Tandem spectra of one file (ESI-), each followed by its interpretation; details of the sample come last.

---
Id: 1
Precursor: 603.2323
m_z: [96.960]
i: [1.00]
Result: Ranked ion formulas (unconfirmed): C37H35N2O4S- (score 0.31, explains 100%). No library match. Energy setting: 27.5.

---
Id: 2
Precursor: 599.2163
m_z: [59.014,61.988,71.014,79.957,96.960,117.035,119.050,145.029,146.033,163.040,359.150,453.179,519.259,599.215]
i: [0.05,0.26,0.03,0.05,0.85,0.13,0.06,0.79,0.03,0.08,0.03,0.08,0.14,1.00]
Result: Neutral losses: SO3 to 519.259. Small ions: 59.014 C2H3O2-. No confident formula. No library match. Energy setting: 27.5.

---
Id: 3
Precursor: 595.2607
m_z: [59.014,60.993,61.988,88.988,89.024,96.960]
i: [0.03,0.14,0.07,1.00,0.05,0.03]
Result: Small ions: 89.024 C3H5O3-. Ranked ion formulas (unconfirmed): C39H35N2O4- (score 0.36, explains 94%). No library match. Energy setting: 27.5.

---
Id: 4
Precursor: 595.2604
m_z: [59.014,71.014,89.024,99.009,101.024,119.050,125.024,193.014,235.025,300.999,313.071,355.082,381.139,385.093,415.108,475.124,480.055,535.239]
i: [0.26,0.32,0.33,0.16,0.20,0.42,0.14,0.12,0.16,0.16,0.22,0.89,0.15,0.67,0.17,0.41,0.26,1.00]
label: ["C2H3O2-","C3H3O2-","C3H5O3-","C4H3O3-","C4H5O3-","C8H7O-","C6H5O3-","C9H5O5-","C11H7O6-",null,"C17H13O6-",null,null,null,null,null,null,"C24H39O13-"]
Result: Tentative composition C26H43O15-. (p = 0.83). Energy setting: 27.5.

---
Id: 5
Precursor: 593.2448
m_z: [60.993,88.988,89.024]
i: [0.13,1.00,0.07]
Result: Ranked ion formulas (unconfirmed): C26H41O15- (score 0.87, explains 85%); C39H33N2O4- (score 0.10, explains 85%). Under C26H41O15-: fragments: 89.024 C3H5O3-, 88.988 C2HO4-, 60.993 CHO3-. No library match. Energy setting: 27.5.

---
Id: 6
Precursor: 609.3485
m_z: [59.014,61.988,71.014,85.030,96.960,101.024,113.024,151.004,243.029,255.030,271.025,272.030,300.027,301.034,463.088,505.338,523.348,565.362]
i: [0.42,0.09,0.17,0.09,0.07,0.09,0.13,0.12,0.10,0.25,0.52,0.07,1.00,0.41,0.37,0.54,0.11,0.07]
label: ["C2H3O2-",null,"C3H3O2-","C4H5O2-",null,"C4H5O3-","C5H5O3-",null,null,null,null,null,null,null,null,"C26H49O9-","C26H51O10-","C28H53O11-"]
Result: C29H53O13-; most likely C29H54O13 as [M-H]-. No structure assigned. (p = 0.88). Energy setting: 27.5.

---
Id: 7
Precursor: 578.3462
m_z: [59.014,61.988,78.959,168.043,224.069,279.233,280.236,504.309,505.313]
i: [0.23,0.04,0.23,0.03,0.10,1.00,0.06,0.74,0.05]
label: ["C2H3O2-",null,"O3P-",null,"C7H15NO5P-","C18H31O2-",null,"C25H47NO7P-",null]
Result: A weak lead: LPC 18:2, C26H50NO7P, [M+CH3COO]-. (p = 0.50). Energy setting: 27.5.

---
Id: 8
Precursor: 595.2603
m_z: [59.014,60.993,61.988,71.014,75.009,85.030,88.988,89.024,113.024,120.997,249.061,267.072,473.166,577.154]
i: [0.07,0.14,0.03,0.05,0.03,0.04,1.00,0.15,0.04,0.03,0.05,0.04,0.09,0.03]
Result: Small ions: 89.024 C3H5O3-, 59.014 C2H3O2-. No confident formula. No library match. Energy setting: 27.5.

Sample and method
Species named by the depositors: Camellia sinensis
Acquired on: Q Exactive
Study: Reference metabolome of Camellia sinensis, several tissues, redundant spectra removed
